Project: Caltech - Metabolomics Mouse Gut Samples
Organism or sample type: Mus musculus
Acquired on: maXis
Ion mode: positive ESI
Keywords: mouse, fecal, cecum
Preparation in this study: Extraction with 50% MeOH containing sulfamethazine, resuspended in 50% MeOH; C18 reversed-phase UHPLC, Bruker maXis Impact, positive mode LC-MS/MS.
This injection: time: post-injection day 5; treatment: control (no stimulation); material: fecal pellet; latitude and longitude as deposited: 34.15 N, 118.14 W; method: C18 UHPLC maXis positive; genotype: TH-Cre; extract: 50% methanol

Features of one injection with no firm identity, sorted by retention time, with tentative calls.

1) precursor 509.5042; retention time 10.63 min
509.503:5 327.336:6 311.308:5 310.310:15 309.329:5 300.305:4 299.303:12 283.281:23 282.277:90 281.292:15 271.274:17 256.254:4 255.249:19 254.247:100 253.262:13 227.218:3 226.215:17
Ion formula probably C32H65N2O2+. This scan alone may not settle the call.

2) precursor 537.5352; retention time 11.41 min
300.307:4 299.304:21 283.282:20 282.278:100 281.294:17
Ion formula probably C34H69N2O2+. This scan alone may not settle the call.

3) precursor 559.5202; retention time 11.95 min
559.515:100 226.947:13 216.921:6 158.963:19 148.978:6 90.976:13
Likely inorganic or metal-containing ion. Confidence 0.65.

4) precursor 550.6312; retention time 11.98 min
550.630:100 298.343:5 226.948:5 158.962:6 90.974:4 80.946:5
Likely inorganic or metal-containing ion. Confidence 0.80.

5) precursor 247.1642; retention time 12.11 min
166.118:3 165.111:14[C8H13N4+] 148.086:27[C8H10N3+] 125.090:12 124.086:100[C6H10N3+] 107.060:10[C6H7N2+]
Ion formula probably C12H19N6+. Confidence 0.74.

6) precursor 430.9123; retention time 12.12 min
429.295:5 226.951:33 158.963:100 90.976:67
Probably not a sample metabolite as such: salt cluster ion, C6H6O12Na7+. Confidence 0.84.

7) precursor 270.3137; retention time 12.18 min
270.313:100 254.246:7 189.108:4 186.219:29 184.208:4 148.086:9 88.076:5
Ion formula C18H40N+; adduct and structure open. This scan alone may not settle the call.

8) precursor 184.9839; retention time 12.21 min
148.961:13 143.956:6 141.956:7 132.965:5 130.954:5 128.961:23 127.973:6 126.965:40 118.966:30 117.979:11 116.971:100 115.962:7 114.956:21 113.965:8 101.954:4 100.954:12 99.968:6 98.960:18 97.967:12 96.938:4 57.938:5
Likely inorganic or metal-containing ion. Confidence 0.80.

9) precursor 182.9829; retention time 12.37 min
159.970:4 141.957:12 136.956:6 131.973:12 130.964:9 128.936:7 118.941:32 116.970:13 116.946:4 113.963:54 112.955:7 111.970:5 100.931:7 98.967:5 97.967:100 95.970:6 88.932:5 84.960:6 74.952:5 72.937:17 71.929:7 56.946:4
Likely inorganic or metal-containing ion. Confidence 0.80.
